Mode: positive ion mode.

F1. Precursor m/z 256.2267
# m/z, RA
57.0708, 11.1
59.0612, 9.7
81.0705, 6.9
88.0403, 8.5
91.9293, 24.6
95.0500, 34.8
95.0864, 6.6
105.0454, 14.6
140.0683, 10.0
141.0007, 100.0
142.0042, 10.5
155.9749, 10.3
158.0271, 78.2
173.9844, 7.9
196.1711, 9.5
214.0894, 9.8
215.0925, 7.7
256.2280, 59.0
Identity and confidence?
Fragments with one fitting formula: 95.0864 C7H11+, 88.0403 C3H6NO2+, 81.0705 C6H9+, 57.0708 C4H9+. No formula scored well. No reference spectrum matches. It comes off at 4.2 min.

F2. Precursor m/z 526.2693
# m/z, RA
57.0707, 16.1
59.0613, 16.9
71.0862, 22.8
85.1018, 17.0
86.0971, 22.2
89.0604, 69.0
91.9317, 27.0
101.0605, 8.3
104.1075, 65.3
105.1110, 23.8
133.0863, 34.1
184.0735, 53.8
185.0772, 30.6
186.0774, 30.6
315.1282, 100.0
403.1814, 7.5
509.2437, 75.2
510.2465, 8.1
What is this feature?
Neutral losses: NH3 to 509.2437. Fragments with one fitting formula: 104.1075 C5H14NO+, 89.0604 C4H9O2+, 86.0971 C5H12N+, 85.1018 C6H13+, 71.0862 C5H11+, 59.0613 C2H7N2+, 57.0707 C4H9+. Tentative formulas, best first: C24H40N5O6S+ (88% of fragment height). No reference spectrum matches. It comes off at 4.2 min.

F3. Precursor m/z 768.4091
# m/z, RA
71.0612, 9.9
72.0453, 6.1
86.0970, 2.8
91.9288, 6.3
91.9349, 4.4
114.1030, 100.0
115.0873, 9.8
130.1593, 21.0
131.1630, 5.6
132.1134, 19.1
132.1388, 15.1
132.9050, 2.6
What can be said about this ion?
Fragments with one fitting formula: 132.1388 C7H18NO+, 132.1134 C5H14N3O+, 130.1593 C8H20N+, 115.0873 C5H11N2O+, 72.0453 C3H6NO+, 71.0612 C3H7N2+. No formula scored well. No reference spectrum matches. It comes off at 4.2 min.

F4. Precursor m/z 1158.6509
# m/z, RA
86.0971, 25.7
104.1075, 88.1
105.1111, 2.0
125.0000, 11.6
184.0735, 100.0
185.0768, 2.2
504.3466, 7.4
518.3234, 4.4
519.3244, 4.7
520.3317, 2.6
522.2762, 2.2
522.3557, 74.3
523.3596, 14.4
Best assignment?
Fragments with one fitting formula: 104.1075 C5H14NO+, 86.0971 C5H12N+. No formula scored well. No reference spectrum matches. It comes off at 4.2 min.

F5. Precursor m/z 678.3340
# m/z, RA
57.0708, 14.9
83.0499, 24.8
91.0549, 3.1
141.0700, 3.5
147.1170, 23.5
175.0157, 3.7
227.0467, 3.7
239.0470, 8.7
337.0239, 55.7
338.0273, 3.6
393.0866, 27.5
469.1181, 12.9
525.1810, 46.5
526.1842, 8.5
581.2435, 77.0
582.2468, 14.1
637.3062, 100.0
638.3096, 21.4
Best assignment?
Ion formula probably C35H54NO8P2+. Another ion of the same compound would help confirm this. Estimated probability 0.56. It comes off at 4.2 min.
Annotated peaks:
637.3062 C33H51O8P2+
581.2435 C29H43O8P2+
525.1810 C25H35O8P2+
469.1181 C21H27O8P2+
393.0866 C15H23O8P2+
147.1170 C11H15+
83.0499 C5H7O+
57.0708 C4H9+

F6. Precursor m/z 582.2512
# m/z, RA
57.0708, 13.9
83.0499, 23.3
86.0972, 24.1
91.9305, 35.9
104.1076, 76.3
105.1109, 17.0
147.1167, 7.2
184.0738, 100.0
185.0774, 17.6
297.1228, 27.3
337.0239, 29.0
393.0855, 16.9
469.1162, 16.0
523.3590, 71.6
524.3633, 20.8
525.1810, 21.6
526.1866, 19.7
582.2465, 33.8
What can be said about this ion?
Fragments with one fitting formula: 104.1076 C5H14NO+, 86.0972 C5H12N+, 57.0708 C4H9+. No formula scored well. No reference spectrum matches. It comes off at 4.2 min.

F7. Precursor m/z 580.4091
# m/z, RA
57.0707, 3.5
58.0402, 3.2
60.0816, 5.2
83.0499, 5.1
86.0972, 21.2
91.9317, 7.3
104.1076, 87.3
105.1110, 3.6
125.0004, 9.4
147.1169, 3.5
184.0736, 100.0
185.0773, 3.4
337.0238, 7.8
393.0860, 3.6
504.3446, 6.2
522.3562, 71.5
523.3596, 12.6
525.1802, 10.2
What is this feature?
Ion formula probably C28H59N3O7P+. Estimated probability 0.74. It comes off at 4.2 min.
Annotated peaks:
522.3562 C26H53NO7P+
504.3446 C26H51NO6P+
125.0004 C2H6O4P+
104.1076 C5H14NO+
86.0972 C5H12N+
83.0499 C5H7O+
60.0816 C3H10N+

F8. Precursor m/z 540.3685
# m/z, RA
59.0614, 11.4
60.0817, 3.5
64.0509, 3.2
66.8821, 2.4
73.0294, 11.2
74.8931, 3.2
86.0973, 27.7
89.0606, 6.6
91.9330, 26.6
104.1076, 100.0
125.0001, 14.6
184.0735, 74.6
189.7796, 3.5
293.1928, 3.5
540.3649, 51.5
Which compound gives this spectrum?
Ion C26H55NO8P+, likely [M+H]+ of C26H54NO8P; structure open. Class: Glycerophospholipids. Estimated probability 0.92. It comes off at 4.2 min.
Annotated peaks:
540.3649 precursor
125.0001 C2H6O4P+
104.1076 C5H14NO+
89.0606 C4H9O2+
86.0973 C5H12N+
73.0294 C3H5O2+

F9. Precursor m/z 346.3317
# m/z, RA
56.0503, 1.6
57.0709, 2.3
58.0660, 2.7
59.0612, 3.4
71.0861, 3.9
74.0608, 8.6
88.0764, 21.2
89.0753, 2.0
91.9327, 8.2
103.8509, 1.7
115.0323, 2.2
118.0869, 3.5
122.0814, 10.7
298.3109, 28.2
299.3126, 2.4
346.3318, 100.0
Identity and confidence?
Tentatively N,N-bis(2-hydroxyethyl)hexadecan-1-amine oxide, CCCCCCCCCCCCCCCC[N+]([O-])(CCO)CCO or a related isomer (C20H43NO3, [M+H]+). Class: Organonitrogen compounds. Estimated probability 0.59. It comes off at 4.3 min.
Annotated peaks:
346.3318 precursor
298.3109 C19H40NO+
122.0814 C4H12NO3+
118.0869 C5H12NO2+
88.0764 C4H10NO+
74.0608 C3H8NO+
71.0861 C5H11+
58.0660 C3H8N+
57.0709 C4H9+
56.0503 C3H6N+
Structure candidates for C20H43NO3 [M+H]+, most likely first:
N,N-bis(2-hydroxyethyl)hexadecan-1-amine oxide, CCCCCCCCCCCCCCCC[N+]([O-])(CCO)CCO (0.59)
other (0.41)

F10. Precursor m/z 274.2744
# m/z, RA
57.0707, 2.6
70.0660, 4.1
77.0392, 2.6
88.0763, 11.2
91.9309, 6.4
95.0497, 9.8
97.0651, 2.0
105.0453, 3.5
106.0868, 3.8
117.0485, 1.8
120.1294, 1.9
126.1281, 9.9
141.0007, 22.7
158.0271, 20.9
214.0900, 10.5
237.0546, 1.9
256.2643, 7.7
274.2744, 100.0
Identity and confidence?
Composition C16H36NO2+; not identified further. It comes off at 4.3 min.

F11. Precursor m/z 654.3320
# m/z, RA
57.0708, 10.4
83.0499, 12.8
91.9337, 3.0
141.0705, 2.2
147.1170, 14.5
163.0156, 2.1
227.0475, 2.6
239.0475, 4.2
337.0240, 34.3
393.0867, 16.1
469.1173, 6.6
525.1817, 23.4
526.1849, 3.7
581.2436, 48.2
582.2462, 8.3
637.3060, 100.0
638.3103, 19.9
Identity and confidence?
Tentatively CC(C)(C)c1ccc(OP2(=O)OCC3(CO2)COP(=O)(Oc2ccc(C(C)(C)C)cc2C(C)(C)C)OC3)c(C(C)(C)C)c1 (C33H50O8P2, [M+NH4]+). Class: Organic phosphoric acids and derivatives. Estimated probability 0.64. It comes off at 4.3 min.
Annotated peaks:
637.3060 C33H51O8P2+
581.2436 C29H43O8P2+
525.1817 C25H35O8P2+
469.1173 C21H27O8P2+
393.0867 C15H23O8P2+
147.1170 C11H15+
83.0499 C5H7O+
57.0708 C4H9+
Structure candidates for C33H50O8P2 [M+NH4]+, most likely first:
CC(C)(C)c1ccc(OP2(=O)OCC3(CO2)COP(=O)(Oc2ccc(C(C)(C)C)cc2C(C)(C)C)OC3)c(C(C)(C)C)c1 (0.64)
other (0.36)

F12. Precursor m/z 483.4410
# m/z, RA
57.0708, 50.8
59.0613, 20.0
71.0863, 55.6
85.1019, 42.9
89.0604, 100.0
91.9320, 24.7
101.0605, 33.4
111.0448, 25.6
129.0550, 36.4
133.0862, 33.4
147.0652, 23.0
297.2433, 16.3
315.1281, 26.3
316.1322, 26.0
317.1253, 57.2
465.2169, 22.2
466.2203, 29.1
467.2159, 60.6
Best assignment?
Ion formula probably C30H59O4+. Class: Fatty Acyls. Estimated probability 0.57. It comes off at 4.3 min.
Annotated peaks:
297.2433 C18H33O3+
147.0652 C6H11O4+
129.0550 C6H9O3+
111.0448 C6H7O2+
101.0605 C5H9O2+
85.1019 C6H13+
71.0863 C5H11+
57.0708 C4H9+
Structure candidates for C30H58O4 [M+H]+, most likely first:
didodecyl hexanedioate, CCCCCCCCCCCCOC(=O)CCCCC(=O)OCCCCCCCCCCCC (0.05)
bis(10-methylundecyl) hexanedioate, CC(C)CCCCCCCCCOC(=O)CCCCC(=O)OCCCCCCCCCC(C)C (0.05)
other (0.90)

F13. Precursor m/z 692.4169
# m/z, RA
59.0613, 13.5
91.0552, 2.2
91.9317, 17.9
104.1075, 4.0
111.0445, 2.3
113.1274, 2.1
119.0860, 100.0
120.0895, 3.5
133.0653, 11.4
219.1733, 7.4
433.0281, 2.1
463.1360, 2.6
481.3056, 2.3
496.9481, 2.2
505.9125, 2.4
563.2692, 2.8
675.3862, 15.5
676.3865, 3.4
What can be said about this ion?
Fragments with one fitting formula: 119.0860 C9H11+, 59.0613 C2H7N2+. No formula scored well. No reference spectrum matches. It comes off at 4.3 min.

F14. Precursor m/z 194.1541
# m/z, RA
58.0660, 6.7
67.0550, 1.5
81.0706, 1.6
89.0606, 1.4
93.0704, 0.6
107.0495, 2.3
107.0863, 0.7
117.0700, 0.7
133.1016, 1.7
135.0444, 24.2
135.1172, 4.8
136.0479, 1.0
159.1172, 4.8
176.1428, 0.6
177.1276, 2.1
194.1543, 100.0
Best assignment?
Ion C12H20NO+, likely [M+H]+ of C12H19NO; structure open. It comes off at 4.3 min.

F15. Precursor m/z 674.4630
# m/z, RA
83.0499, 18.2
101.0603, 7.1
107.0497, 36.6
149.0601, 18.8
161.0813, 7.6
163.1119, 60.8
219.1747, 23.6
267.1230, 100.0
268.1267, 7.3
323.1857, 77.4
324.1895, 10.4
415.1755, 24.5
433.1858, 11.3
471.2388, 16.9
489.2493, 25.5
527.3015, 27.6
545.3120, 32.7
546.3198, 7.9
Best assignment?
Likely CC(C)(C)c1cc(CCC(=O)OCC(CO)(CO)COC(=O)CCc2cc(C(C)(C)C)c(O)c(C(C)(C)C)c2)cc(C(C)(C)C)c1O (C39H60O8, [M+NH4]+). Class: Benzene and substituted derivatives. Estimated probability 0.76. It comes off at 4.3 min.
Annotated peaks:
545.3120 C31H45O8+
489.2493 C27H37O8+
433.1858 C23H29O8+
323.1857 C18H27O5+
267.1230 C14H19O5+
219.1747 C15H23O+ (*Cc1cc(C(C)(C)C)c(O)c(C(C)(C)C)c1)
163.1119 C11H15O+
161.0813 C7H13O4+
149.0601 C9H9O2+
107.0497 C7H7O+ hydroxybenzyl
101.0603 C5H9O2+
83.0499 C5H7O+
Structure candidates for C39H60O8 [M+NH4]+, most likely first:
CC(C)(C)c1cc(CCC(=O)OCC(CO)(CO)COC(=O)CCc2cc(C(C)(C)C)c(O)c(C(C)(C)C)c2)cc(C(C)(C)C)c1O (0.76)
other (0.24)

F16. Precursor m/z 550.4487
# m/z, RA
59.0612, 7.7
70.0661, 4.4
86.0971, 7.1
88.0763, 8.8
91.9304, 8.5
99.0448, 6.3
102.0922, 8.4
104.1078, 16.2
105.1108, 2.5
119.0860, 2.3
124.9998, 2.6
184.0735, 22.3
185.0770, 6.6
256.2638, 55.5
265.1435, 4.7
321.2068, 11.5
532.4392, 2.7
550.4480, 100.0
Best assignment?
Fragments with one fitting formula: 104.1078 C5H14NO+, 88.0763 C4H10NO+, 86.0971 C5H12N+, 70.0661 C4H8N+, 59.0612 C2H7N2+. No formula scored well. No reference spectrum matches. It comes off at 4.3 min.

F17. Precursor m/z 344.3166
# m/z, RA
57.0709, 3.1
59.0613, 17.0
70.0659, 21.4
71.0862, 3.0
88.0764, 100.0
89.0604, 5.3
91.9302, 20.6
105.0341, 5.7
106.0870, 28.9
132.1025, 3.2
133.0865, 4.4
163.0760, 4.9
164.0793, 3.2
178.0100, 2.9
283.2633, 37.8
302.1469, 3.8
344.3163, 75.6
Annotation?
Tentatively N,N-bis(2-hydroxyethyl)hexadecanamide, CCCCCCCCCCCCCCCC(=O)N(CCO)CCO or a related isomer (C20H41NO3, [M+H]+). Class: Fatty Acyls. Estimated probability 0.62. It comes off at 4.3 min.
Annotated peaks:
344.3163 precursor
283.2633 C18H35O2+
106.0870 C4H12NO2+
88.0764 C4H10NO+
70.0659 C4H8N+
Structure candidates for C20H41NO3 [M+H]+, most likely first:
N,N-bis(2-hydroxyethyl)hexadecanamide, CCCCCCCCCCCCCCCC(=O)N(CCO)CCO (0.62)
2-(2-hydroxyethylamino)ethyl hexadecanoate, CCCCCCCCCCCCCCCC(=O)OCCNCCO (in silico) (0.04)
other (0.34)

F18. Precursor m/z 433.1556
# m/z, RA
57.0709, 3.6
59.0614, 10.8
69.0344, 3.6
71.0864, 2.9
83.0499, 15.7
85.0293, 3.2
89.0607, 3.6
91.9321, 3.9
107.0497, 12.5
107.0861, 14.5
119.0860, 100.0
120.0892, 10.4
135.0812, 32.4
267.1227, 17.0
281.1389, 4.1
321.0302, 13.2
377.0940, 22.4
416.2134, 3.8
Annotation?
Neutral losses: C4H8 to 377.0940. Fragments with one fitting formula: 119.0860 C9H11+, 107.0861 C8H11+, 59.0614 C2H7N2+. No formula scored well. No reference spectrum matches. It comes off at 4.4 min.

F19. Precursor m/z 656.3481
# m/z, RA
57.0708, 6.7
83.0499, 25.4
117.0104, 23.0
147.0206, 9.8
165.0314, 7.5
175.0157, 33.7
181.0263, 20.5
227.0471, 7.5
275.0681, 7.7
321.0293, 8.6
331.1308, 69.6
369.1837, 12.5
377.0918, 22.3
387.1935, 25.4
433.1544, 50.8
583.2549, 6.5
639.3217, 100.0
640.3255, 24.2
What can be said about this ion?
Neutral losses: NH3 to 639.3217. Fragments with one fitting formula: 57.0708 C4H9+. No formula scored well. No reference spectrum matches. It comes off at 4.4 min.

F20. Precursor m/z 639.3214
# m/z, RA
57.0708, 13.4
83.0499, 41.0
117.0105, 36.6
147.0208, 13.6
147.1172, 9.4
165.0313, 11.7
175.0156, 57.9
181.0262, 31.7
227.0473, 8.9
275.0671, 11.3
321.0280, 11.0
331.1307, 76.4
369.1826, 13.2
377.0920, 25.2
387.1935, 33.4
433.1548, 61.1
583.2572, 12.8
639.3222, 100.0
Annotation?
Fragments with one fitting formula: 147.1172 C11H15+, 57.0708 C4H9+. No formula scored well. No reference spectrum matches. It comes off at 4.4 min.

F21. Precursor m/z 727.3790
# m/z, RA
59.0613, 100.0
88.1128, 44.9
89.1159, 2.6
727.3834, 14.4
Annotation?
Ion formula probably C36H61N2O9P2+. Another ion of the same compound would help confirm this. Estimated probability 0.62. It comes off at 4.4 min.
Annotated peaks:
727.3834 precursor
88.1128 C5H14N+
59.0613 C2H7N2+

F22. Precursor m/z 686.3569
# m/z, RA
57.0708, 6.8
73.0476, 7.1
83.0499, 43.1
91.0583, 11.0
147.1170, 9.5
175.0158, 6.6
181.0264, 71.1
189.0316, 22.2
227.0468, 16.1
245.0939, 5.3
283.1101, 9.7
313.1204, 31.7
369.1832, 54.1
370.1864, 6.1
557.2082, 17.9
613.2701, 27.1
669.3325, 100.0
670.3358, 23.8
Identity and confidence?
Ion C34H58NO9P2+, likely [M+NH4]+ of C34H54O9P2; structure open. Estimated probability 0.78. It comes off at 4.4 min.
Annotated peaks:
669.3325 C34H55O9P2+
613.2701 C30H47O9P2+
557.2082 C26H39O9P2+
369.1832 C19H30O5P+
313.1204 C15H22O5P+
283.1101 C14H20O4P+
245.0939 C11H18O4P+
227.0468 C10H12O4P+
189.0316 C7H10O4P+
181.0264 C5H10O5P+
175.0158 C6H8O4P+
147.1170 C11H15+
83.0499 C5H7O+
57.0708 C4H9+

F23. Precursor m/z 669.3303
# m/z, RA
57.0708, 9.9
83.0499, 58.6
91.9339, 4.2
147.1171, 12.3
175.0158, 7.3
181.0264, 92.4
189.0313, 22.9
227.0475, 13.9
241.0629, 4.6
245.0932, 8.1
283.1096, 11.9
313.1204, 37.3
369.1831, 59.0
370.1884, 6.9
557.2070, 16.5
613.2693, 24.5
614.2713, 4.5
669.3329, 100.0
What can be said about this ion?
Ion C34H55O9P2+, likely [M+H]+ of C34H54O9P2; structure open. Estimated probability 0.84. It comes off at 4.4 min.
Annotated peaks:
669.3329 precursor
613.2693 C30H47O9P2+
557.2070 C26H39O9P2+
369.1831 C19H30O5P+
313.1204 C15H22O5P+
283.1096 C14H20O4P+
245.0932 C11H18O4P+
241.0629 C11H14O4P+
227.0475 C10H12O4P+
189.0313 C7H10O4P+
181.0264 C5H10O5P+
175.0158 C6H8O4P+
147.1171 C11H15+
83.0499 C5H7O+
57.0708 C4H9+
Structure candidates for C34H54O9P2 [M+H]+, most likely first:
COP(=O)(OCC1(CO)COP(=O)(Oc2ccc(C(C)(C)C)cc2C(C)(C)C)OC1)Oc1ccc(C(C)(C)C)cc1C(C)(C)C (in silico) (0.19)
other (0.81)

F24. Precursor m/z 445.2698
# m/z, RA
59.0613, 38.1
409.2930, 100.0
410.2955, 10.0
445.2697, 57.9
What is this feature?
Neutral losses: HCl to 409.2930. Fragments with one fitting formula: 59.0613 C2H7N2+. No formula scored well. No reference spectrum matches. It comes off at 4.4 min.

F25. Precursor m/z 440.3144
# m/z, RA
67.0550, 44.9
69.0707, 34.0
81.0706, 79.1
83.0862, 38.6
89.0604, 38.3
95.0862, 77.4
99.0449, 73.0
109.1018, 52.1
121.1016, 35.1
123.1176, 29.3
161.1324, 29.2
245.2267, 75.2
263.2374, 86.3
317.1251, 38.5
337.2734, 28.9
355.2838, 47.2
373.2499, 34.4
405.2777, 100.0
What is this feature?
Neutral losses: H2O + NH3 to 405.2777. Fragments with one fitting formula: 123.1176 C9H15+, 121.1016 C9H13+, 109.1018 C8H13+, 95.0862 C7H11+, 89.0604 C4H9O2+, 83.0862 C6H11+, 81.0706 C6H9+, 69.0707 C5H9+, 67.0550 C5H7+. Tentative formulas, best first: C21H47NO6P+ (92% of fragment height). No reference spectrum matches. It comes off at 4.4 min.

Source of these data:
Organism: Homo sapiens
Acquired on: Q-Exactive
Preparation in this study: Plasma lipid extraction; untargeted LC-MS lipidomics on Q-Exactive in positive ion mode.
Method: positive mode LC-MS, Q-Exactive
Clinical group: early-stage lung cancer
Material: plasma
Data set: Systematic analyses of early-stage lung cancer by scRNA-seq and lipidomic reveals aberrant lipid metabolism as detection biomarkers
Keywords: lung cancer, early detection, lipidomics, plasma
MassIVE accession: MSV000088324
